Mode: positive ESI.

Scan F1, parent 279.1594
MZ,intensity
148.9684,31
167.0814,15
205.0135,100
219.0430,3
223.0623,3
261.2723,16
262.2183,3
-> Ion formula C16H23O4+; adduct and structure open. A better scan would help confirm this. Some main peaks are unassigned, so the spectrum may be mixed. Retention time: 38.3 min.

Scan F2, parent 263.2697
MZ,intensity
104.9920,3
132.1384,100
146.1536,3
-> Ion formula probably C14H35N2O2+. Estimated probability 0.74. Retention time: 38.0 min.
Peaks: 132.1384 C7H18NO+ loss of C7H17NO

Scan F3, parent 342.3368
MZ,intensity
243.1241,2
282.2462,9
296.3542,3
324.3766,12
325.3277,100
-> Ion formula probably C21H44NO2+. Some main peaks are unassigned, so the spectrum may be mixed. Retention time: 39.5 min.

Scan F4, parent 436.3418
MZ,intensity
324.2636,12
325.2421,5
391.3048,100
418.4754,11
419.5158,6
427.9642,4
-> Ion formula C26H46NO4+; adduct and structure open. A better scan would help confirm this. Retention time: 38.4 min.

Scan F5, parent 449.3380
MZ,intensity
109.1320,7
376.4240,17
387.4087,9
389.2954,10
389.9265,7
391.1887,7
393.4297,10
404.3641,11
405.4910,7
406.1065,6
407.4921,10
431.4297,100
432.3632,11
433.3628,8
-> Ion formula probably C26H45N2O4+. A better scan would help confirm this. Some main peaks are unassigned, so the spectrum may be mixed. Retention time: 39.1 min.

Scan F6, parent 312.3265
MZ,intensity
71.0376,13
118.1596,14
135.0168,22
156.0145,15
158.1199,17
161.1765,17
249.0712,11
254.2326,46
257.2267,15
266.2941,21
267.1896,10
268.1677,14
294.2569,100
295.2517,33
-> Ion formula C20H42NO+; adduct and structure open. A better scan would help confirm this. Some main peaks are unassigned, so the spectrum may be mixed. Retention time: 37.8 min.

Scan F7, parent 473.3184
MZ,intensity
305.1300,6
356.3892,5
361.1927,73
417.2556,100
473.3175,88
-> Ion C29H46O3P+, likely [M+H]+ of C29H45O3P; structure open. Likely class: Benzene and substituted derivatives. Estimated probability 0.70. Retention time: 37.2 min.
Structure candidates for C29H45O3P [M+H]+, most likely first: CC(C)(C)c1ccc(OP(C)(=O)Oc2ccc(C(C)(C)C)cc2C(C)(C)C)c(C(C)(C)C)c1, p=0.30; bis(2,4-ditert-butylphenyl) methyl phosphite, COP(Oc1ccc(C(C)(C)C)cc1C(C)(C)C)Oc1ccc(C(C)(C)C)cc1C(C)(C)C, p=0.11; Cc1cc(C(C)(C)C)c(OP(O)Oc2ccc(C(C)(C)C)cc2C(C)(C)C)c(C(C)(C)C)c1, p=0.04; Cc1cc(C(C)(C)C)cc(C(C)(C)C)c1OP(O)Oc1ccc(C(C)(C)C)cc1C(C)(C)C, p=0.03; not listed, p=0.52
Peaks: 473.3175 C29H46O3P+ precursor; 417.2556 C25H38O3P+ loss of C4H8; 361.1927 C21H30O3P+ loss of C8H16; 305.1300 C17H22O3P+ loss of C12H24

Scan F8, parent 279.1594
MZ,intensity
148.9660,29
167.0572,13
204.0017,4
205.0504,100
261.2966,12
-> Ion formula C16H23O4+; adduct and structure open. A better scan would help confirm this. Some main peaks are unassigned, so the spectrum may be mixed. Retention time: 39.3 min.

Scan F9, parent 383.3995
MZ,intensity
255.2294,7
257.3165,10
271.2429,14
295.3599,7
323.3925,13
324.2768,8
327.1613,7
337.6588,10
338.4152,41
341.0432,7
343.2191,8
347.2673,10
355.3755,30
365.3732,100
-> Ion formula C24H51N2O+; adduct and structure open. A better scan would help confirm this. Some main peaks are unassigned, so the spectrum may be mixed. Retention time: 37.2 min.

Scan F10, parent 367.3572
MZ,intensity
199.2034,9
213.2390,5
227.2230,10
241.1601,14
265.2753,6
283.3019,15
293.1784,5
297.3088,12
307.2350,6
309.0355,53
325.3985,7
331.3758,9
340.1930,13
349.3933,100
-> Ion formula probably C24H47O2+. Some main peaks are unassigned, so the spectrum may be mixed. Retention time: 39.4 min.

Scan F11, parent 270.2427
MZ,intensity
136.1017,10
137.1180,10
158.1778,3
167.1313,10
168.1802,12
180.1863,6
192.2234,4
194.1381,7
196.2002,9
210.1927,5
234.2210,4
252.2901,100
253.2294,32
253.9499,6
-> Ion C16H32NO2+, likely [M+H]+ of C16H31NO2; structure open. Some main peaks are unassigned, so the spectrum may be mixed. Retention time: 37.4 min.

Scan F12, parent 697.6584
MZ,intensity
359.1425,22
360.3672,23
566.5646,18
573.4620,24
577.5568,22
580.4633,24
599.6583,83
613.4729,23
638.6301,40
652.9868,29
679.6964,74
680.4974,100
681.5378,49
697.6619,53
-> Ion formula probably C44H86N2NaO2+. Another ion of the same compound would help confirm this. Some main peaks are unassigned, so the spectrum may be mixed. Retention time: 37.3 min.

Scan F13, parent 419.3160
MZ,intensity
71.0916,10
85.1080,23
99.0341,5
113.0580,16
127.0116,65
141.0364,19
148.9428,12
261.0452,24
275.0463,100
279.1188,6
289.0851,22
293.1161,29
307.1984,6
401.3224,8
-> Ion formula probably C26H43O4+. A better scan would help confirm this. Some main peaks are unassigned, so the spectrum may be mixed. Retention time: 38.2 min.

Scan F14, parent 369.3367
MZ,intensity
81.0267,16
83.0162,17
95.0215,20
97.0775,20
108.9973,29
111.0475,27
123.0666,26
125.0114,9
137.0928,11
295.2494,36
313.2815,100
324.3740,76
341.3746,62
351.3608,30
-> Ion formula C23H45O3+; adduct and structure open. A better scan would help confirm this. Some main peaks are unassigned, so the spectrum may be mixed. Retention time: 38.2 min.

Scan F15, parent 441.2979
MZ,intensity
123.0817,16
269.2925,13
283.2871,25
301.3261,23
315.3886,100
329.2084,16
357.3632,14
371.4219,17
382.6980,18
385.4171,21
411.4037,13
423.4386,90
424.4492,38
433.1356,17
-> Ion formula C26H42NaO4+; adduct and structure open. Another ion of the same compound would help confirm this. Retention time: 38.8 min.

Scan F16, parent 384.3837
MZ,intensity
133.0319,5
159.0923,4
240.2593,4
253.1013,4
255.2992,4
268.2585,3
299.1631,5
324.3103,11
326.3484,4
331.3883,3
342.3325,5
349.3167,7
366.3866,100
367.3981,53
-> Ion formula probably C24H50NO2+. Some main peaks are unassigned, so the spectrum may be mixed. Retention time: 39.4 min.

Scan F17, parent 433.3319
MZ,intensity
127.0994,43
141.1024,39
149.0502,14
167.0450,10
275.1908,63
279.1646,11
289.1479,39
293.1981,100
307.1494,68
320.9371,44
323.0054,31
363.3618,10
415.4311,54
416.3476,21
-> Ion formula probably C27H45O4+. A better scan would help confirm this. Some main peaks are unassigned, so the spectrum may be mixed. Retention time: 39.5 min.

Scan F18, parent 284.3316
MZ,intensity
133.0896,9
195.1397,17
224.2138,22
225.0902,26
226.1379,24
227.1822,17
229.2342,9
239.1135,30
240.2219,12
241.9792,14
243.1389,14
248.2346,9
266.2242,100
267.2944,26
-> Ion formula probably C19H42N+. Some main peaks are unassigned, so the spectrum may be mixed. Retention time: 39.4 min.

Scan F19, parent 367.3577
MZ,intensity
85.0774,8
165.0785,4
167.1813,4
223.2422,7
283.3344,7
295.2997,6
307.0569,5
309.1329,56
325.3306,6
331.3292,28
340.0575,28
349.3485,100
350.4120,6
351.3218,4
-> Ion formula probably C24H47O2+. Some main peaks are unassigned, so the spectrum may be mixed. Retention time: 38.4 min.

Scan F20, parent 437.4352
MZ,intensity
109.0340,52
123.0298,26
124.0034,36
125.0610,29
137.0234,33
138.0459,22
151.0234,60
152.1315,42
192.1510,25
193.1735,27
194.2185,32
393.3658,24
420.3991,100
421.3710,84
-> Ion formula probably C29H57O2+. A better scan would help confirm this. Some main peaks are unassigned, so the spectrum may be mixed. Retention time: 37.6 min.

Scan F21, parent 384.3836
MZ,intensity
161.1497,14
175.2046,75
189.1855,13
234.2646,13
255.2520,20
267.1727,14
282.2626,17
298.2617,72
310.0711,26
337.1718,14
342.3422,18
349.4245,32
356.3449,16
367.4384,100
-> Ion formula C24H50NO2+; adduct and structure open. Some main peaks are unassigned, so the spectrum may be mixed. Retention time: 38.3 min.

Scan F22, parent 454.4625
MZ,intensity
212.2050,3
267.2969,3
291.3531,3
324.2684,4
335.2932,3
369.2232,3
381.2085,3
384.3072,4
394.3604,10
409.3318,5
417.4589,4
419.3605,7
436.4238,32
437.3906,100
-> Ion formula probably C29H60NO2+. A better scan would help confirm this. Some main peaks are unassigned, so the spectrum may be mixed. Retention time: 37.6 min.

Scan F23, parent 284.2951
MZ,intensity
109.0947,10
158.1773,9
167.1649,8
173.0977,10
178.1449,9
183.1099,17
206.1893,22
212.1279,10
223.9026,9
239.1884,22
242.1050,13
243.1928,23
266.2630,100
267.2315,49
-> Ion formula probably C18H38NO+. Some main peaks are unassigned, so the spectrum may be mixed. Retention time: 38.3 min.

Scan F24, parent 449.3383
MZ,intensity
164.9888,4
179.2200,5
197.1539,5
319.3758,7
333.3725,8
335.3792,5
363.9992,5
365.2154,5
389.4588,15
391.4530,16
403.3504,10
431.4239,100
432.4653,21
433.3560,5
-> Ion formula probably C26H45N2O4+. A better scan would help confirm this. Some main peaks are unassigned, so the spectrum may be mixed. Retention time: 38.0 min.

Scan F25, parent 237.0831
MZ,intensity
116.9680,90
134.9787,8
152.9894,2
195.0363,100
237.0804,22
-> Probably not a sample metabolite as such: calcium adduct ion, CaC8H21O3S+. Estimated probability 0.93. Retention time: 37.5 min.

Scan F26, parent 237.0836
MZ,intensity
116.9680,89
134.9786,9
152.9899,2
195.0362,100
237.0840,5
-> Probably not a sample metabolite as such: calcium adduct ion, CaC8H21O3S+. Estimated probability 0.93. Retention time: 38.5 min.

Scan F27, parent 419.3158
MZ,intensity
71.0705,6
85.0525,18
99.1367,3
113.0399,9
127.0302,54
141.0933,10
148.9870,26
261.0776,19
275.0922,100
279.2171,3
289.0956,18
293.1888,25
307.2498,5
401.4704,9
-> Ion formula probably C26H43O4+. A better scan would help confirm this. Some main peaks are unassigned, so the spectrum may be mixed. Retention time: 39.2 min.

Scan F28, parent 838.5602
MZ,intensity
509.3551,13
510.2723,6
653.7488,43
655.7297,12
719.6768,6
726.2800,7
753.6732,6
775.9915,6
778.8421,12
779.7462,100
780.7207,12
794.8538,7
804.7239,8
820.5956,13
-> Ion formula probably C46H81NO10P+. Another ion of the same compound would help confirm this. Some main peaks are unassigned, so the spectrum may be mixed. Retention time: 39.2 min.

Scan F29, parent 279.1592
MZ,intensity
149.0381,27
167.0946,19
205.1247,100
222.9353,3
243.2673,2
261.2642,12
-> Ion formula C16H23O4+; adduct and structure open. A better scan would help confirm this. Some main peaks are unassigned, so the spectrum may be mixed. Retention time: 37.3 min.

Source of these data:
Species: Homo sapiens
MS platform: LTQ Orbitrap Velos
Preparation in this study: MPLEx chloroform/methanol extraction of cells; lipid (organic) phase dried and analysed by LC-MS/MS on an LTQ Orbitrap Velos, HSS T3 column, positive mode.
Sample: treatment: icMERS-CoV infection; method: lipidomics LC-MS/MS, positive mode, HSS T3, LTQ Orbitrap Velos; time: 12 h; material: primary lung fibroblasts
Title: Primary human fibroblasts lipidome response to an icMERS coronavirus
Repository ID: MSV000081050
